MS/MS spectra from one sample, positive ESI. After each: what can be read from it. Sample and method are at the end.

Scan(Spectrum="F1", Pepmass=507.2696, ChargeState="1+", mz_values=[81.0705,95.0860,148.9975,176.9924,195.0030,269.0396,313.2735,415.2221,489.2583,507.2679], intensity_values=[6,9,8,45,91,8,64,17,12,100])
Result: By mass alone: 95.0860 C7H11+, 81.0705 C6H9+. Elutes at 10.7 min.

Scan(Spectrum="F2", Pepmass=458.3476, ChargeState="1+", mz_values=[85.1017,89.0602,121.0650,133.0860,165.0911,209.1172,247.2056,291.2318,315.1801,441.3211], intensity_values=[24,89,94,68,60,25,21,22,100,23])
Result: The ion is C25H48NO6+. Class: Benzene and substituted derivatives. Elutes at 10.7 min.
Assigned peaks: 85.1017: C6H13+; 121.0650: C8H9O+; 165.0911: C10H13O2+; 209.1172: C12H17O3+; 247.2056: C17H27O+; 441.3211: C25H45O6+

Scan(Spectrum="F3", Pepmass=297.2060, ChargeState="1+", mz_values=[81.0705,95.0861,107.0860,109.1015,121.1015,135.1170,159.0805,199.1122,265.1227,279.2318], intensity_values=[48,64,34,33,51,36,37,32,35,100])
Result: The ion is C17H29O4+. Elutes at 10.5 min.
Assigned peaks: 81.0705: C6H9+; 95.0861: C7H11+; 107.0860: C8H11+; 109.1015: C8H13+; 135.1170: C10H15+; 159.0805: C11H11O+; 199.1122: C14H15O+

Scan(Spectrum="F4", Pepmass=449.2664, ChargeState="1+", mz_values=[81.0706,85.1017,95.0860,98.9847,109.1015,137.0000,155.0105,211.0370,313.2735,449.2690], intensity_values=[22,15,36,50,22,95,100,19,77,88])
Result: Tentative composition C22H42O7P+. Another ion of the same compound would help confirm this. Elutes at 10.7 min.
Assigned peaks: 81.0706: C6H9+; 85.1017: C6H13+; 95.0860: C7H11+; 98.9847: H4O4P+; 109.1015: C8H13+; 137.0000: C3H6O4P+; 155.0105: C3H8O5P+; 211.0370: C6H12O6P+; 449.2690: C22H42O7P+ (precursor)

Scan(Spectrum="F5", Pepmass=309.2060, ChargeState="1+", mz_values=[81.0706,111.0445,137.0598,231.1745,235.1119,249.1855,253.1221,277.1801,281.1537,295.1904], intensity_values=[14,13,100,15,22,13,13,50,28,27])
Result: Ion C18H29O4+, likely [M+H]+ of C18H28O4; structure open. Elutes at 10.7 min.
Assigned peaks: 81.0706: C6H9+; 111.0445: C6H7O2+; 137.0598: C8H9O2+; 231.1745: C16H23O+; 249.1855: C16H25O2+; 277.1801: C17H25O3+; 295.1904: C17H27O4+

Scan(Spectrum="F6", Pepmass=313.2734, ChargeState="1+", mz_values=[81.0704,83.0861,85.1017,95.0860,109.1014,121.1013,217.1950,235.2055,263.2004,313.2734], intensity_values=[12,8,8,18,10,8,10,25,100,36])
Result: The ion is C19H37O3+. This scan alone may not settle the call. Elutes at 10.5 min.

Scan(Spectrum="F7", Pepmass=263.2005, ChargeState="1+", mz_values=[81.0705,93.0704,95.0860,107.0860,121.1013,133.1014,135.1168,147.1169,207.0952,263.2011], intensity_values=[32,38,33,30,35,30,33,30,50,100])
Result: By mass alone: 147.1169 C11H15+, 135.1168 C10H15+, 107.0860 C8H11+, 95.0860 C7H11+, 93.0704 C7H9+, 81.0705 C6H9+. Elutes at 10.5 min.

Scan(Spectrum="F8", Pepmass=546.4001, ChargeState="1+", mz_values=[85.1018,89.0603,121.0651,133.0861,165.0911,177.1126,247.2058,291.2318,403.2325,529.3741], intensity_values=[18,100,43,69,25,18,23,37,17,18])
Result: Tentatively CCCCCCCCCc1ccc(OCCOCCOCCOCCOCCOCCOCCO)cc1 or a related isomer (C29H52O8, [M+NH4]+). Class: Benzene and substituted derivatives. Elutes at 10.7 min.
Assigned peaks: 85.1018: C6H13+; 121.0651: C8H9O+; 165.0911: C10H13O2+; 247.2058: C17H27O+; 291.2318: C19H31O2+; 529.3741: C29H53O8+
Ranked candidates for C29H52O8 [M+NH4]+: CCCCCCCCCc1ccc(OCCOCCOCCOCCOCCOCCOCCO)cc1: 22%; CCCCCCC(C)(C)c1ccc(OCCOCCOCCOCCOCCOCCOCCO)cc1: 18%; something else: 60%

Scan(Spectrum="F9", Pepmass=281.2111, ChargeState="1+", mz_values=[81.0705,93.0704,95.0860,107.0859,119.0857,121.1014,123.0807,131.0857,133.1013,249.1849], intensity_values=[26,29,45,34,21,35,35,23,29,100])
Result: Tentatively the lipid FA 16:3;O methyl ester (C17H28O3, [M+H]+). Elutes at 10.6 min.
Assigned peaks: 81.0705: C6H9+; 93.0704: C7H9+; 95.0860: C7H11+; 107.0859: C8H11+; 119.0857: C9H11+; 123.0807: C8H11O+; 131.0857: C10H11+; 249.1849: C16H25O2+

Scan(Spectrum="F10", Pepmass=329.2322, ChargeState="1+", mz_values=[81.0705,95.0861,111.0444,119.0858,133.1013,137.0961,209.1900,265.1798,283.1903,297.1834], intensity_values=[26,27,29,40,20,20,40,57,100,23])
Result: Ion C18H33O5+, likely [M+H]+ of C18H32O5; structure open. Elutes at 10.5 min.
Assigned peaks: 81.0705: C6H9+; 95.0861: C7H11+; 111.0444: C6H7O2+; 119.0858: C9H11+; 137.0961: C9H13O+; 209.1900: C14H25O+; 265.1798: C16H25O3+; 283.1903: C16H27O4+
Ranked candidates for C18H32O5 [M+H]+: O=C(O)CCCCCCCCCCCC(=O)CCCCC(=O)O (in silico): 12%; O=C(O)CCCCCCCCCCCCCC(=O)CCC(=O)O (in silico): 3%; something else: 85%

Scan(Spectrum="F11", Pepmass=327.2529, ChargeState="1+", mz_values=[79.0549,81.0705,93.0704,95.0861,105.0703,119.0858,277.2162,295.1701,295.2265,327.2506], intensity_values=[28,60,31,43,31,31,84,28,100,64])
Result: Ion C19H35O4+, likely [M+H]+ of C19H34O4; structure open. This scan alone may not settle the call. Elutes at 10.6 min.
Assigned peaks: 79.0549: C6H7+; 81.0705: C6H9+; 93.0704: C7H9+; 95.0861: C7H11+; 105.0703: C8H9+; 119.0858: C9H11+; 277.2162: C18H29O2+; 327.2506: C19H35O4+ (precursor)

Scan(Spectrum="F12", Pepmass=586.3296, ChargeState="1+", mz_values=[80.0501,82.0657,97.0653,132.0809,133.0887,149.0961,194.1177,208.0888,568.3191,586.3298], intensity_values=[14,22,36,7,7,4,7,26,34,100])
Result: By mass alone: 149.0961 C10H13O+, 132.0809 C9H10N+, 97.0653 C6H9O+, 82.0657 C5H8N+, 80.0501 C5H6N+. Elutes at 10.6 min.

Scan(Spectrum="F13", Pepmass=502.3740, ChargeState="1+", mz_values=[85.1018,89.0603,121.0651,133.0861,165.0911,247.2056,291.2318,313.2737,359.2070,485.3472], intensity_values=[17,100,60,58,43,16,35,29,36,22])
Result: Tentatively CCCCCCCCCc1ccc(OCCOCCOCCOCCOCCOCCO)cc1 or a related isomer (C27H48O7, [M+NH4]+). Class: Benzene and substituted derivatives. Elutes at 10.7 min.
Assigned peaks: 85.1018: C6H13+; 121.0651: C8H9O+; 165.0911: C10H13O2+; 247.2056: C17H27O+; 359.2070: C18H31O7+
Ranked candidates for C27H48O7 [M+NH4]+: CCCCCCC(C)(C)c1ccc(OCCOCCOCCOCCOCCOCCO)cc1: 21%; CCCCCCCCCc1ccc(OCCOCCOCCOCCOCCOCCO)cc1: 14%; something else: 65%

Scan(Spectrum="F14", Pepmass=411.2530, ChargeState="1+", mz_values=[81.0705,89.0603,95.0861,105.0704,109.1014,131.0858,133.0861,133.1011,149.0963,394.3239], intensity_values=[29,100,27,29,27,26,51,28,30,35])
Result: The ion is C26H35O4+. This scan alone may not settle the call. Elutes at 10.6 min.
Assigned peaks: 81.0705: C6H9+; 95.0861: C7H11+; 105.0704: C8H9+; 109.1014: C8H13+; 131.0858: C10H11+; 149.0963: C10H13O+

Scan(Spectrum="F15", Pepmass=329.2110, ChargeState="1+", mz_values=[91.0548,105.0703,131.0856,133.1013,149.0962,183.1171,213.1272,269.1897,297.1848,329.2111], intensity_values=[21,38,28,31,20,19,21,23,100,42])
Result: The ion is C21H29O3+. Elutes at 10.6 min.
Assigned peaks: 91.0548: C7H7+; 105.0703: C8H9+; 131.0856: C10H11+; 149.0962: C10H13O+; 183.1171: C14H15+; 213.1272: C15H17O+; 329.2111: C21H29O3+ (precursor)

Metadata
Source given for the study: environmental samples
MS platform: Q Exactive
Study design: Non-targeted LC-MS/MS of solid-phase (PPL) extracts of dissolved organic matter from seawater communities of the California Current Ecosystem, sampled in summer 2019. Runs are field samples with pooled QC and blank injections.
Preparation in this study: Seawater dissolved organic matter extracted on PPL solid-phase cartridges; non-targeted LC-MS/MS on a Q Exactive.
Extract: PPL solid-phase extraction
Material: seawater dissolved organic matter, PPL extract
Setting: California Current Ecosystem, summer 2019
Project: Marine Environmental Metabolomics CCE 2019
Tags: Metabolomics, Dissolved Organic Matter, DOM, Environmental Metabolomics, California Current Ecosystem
